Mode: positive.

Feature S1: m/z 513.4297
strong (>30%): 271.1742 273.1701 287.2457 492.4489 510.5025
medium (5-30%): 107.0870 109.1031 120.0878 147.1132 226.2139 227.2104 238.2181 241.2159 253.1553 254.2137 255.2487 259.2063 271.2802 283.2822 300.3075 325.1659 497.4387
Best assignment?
Ion formula probably C32H58NaO3+. This ion alone may not settle the call. Some main peaks are unassigned, so the spectrum may be mixed. Observed at 9.8 min.

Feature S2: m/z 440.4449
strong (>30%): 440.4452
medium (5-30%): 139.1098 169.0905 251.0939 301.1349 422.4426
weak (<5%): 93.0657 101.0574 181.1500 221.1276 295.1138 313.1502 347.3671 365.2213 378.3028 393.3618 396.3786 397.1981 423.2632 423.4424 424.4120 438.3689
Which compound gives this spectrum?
Ion formula probably C28H58NO2+. A better scan would help confirm this. Observed at 9.8 min.

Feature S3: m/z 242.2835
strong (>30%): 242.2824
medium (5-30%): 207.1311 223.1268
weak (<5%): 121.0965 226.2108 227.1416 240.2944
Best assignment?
Ion formula probably C16H36N+. Observed at 9.9 min.

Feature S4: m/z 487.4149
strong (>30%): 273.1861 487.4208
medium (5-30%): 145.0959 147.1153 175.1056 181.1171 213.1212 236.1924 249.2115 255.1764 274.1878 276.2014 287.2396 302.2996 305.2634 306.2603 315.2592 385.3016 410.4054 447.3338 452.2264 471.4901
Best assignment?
Ion formula probably C30H56NaO3+. This ion alone may not settle the call. Some main peaks are unassigned, so the spectrum may be mixed. Observed at 9.6 min.

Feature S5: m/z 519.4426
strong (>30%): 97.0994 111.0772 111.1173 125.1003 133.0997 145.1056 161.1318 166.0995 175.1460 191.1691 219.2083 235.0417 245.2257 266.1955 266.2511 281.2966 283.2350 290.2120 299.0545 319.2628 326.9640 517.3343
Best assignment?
By mass alone: 161.1318 C12H17+, 111.1173 C8H15+. Observed at 9.7 min.

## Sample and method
Organism: Homo sapiens
Instrument: maXis
Study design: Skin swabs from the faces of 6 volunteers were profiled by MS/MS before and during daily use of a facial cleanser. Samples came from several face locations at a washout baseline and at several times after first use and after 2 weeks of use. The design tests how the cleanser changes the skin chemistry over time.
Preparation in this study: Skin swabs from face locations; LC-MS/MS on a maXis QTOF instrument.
This injection: material: facial skin swab; treatment: Colgate facial cleanser; time: day 1, 8 hours after first use
Dataset: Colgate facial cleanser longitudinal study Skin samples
Tags: Facial cleanser, skin, temporal
